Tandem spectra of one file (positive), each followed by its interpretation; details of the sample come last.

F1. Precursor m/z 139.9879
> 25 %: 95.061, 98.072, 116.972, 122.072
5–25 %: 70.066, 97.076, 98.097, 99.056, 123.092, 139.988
Reads as inorganic or metal-containing ion. A better scan would help confirm this. RT = 490 s

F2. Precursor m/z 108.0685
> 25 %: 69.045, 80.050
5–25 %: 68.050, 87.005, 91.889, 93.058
No confident formula. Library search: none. RT = 493 s

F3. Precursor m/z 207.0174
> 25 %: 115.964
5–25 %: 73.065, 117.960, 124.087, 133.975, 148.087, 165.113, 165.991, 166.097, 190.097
Reads as inorganic or metal-containing ion. A better scan would help confirm this. RT = 495 s

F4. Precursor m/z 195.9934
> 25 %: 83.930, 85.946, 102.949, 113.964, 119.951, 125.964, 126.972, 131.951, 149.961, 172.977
Reads as inorganic or metal-containing ion. RT = 499 s

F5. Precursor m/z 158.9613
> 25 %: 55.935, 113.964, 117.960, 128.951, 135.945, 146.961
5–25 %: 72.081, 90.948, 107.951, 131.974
Reads as inorganic or metal-containing ion. RT = 501 s

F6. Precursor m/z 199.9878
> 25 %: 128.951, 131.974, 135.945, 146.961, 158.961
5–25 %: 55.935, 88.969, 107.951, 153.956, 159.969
Reads as inorganic or metal-containing ion. RT = 502 s

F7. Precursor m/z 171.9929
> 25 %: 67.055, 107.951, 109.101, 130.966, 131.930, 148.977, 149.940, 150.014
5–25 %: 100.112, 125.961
Likely iron adduct ion: FeC4H8N2O2+. RT = 505 s

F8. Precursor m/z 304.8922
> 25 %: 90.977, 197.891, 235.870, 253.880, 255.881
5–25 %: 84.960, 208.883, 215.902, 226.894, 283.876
Reads as inorganic or metal-containing ion. RT = 505 s

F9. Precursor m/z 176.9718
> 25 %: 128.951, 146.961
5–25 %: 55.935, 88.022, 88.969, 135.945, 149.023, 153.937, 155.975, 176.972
Reads as inorganic or metal-containing ion. RT = 506 s

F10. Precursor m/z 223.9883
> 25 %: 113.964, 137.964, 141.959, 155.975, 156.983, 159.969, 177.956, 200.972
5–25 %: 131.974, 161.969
Reads as inorganic or metal-containing ion. RT = 508 s

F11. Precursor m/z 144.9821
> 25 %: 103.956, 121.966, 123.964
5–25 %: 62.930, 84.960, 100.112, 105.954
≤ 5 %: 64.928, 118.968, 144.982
Reads as inorganic or metal-containing ion. RT = 511 s

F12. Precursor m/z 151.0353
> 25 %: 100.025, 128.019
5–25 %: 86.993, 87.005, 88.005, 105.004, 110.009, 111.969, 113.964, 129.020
Likely magnesium adduct ion: MgC5H7N2O2+. A better scan would help confirm this. RT = 511 s

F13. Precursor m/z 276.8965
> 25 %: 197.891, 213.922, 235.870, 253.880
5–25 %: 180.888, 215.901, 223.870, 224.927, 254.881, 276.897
Reads as inorganic or metal-containing ion. RT = 512 s

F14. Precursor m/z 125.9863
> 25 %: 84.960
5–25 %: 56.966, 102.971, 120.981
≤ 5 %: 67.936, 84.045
Likely calcium adduct ion: CaC3H4NO2+. RT = 514 s

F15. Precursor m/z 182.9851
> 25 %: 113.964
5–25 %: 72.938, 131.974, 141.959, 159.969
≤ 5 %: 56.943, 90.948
Reads as inorganic or metal-containing ion. RT = 515 s

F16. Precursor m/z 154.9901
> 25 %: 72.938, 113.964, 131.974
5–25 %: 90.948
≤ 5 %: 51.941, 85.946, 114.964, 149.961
Reads as inorganic or metal-containing ion. RT = 515 s

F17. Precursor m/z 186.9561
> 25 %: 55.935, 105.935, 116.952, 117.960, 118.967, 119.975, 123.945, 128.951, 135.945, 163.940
Reads as inorganic or metal-containing ion. RT = 515 s

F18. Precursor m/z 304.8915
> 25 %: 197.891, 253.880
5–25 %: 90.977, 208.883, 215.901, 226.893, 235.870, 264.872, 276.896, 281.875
Reads as inorganic or metal-containing ion. RT = 516 s

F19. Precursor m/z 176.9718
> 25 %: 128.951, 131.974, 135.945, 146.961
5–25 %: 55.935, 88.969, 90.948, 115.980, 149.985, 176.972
Reads as inorganic or metal-containing ion. RT = 516 s

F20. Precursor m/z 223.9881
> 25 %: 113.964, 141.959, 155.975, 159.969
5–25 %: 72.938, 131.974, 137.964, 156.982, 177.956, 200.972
Reads as inorganic or metal-containing ion. RT = 518 s

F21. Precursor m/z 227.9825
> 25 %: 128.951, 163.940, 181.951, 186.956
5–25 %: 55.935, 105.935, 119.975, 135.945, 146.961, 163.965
Reads as inorganic or metal-containing ion. RT = 518 s

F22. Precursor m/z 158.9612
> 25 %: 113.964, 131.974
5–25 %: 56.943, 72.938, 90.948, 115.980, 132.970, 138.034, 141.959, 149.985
Reads as inorganic or metal-containing ion. RT = 518 s

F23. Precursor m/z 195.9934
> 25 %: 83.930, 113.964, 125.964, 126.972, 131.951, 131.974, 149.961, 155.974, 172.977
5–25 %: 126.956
Reads as inorganic or metal-containing ion. RT = 520 s

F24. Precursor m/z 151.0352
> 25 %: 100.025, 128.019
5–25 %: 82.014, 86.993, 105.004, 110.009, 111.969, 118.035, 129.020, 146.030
Likely magnesium adduct ion: MgC5H7N2O2+. RT = 521 s

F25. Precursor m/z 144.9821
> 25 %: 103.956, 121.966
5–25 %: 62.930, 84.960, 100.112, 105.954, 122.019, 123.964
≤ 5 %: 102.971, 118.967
Reads as inorganic or metal-containing ion. RT = 521 s

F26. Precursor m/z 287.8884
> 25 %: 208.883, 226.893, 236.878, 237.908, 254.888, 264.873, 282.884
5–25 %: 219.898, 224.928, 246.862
Reads as inorganic or metal-containing ion. RT = 522 s

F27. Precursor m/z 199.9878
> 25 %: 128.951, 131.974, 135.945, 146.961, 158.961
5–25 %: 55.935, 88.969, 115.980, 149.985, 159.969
Reads as inorganic or metal-containing ion. RT = 522 s

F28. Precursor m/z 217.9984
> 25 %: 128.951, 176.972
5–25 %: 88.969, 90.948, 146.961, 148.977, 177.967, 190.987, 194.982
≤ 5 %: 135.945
Reads as inorganic or metal-containing ion. RT = 524 s

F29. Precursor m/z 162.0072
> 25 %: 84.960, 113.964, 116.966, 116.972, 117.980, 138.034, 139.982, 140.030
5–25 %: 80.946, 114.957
Reads as inorganic or metal-containing ion. RT = 525 s

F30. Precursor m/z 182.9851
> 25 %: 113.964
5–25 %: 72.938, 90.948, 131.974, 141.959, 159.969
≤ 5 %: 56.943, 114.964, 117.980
Reads as inorganic or metal-containing ion. RT = 525 s

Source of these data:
Acquired on: Q Exactive
Study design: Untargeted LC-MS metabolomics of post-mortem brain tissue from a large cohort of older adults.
Run type: blank
Title: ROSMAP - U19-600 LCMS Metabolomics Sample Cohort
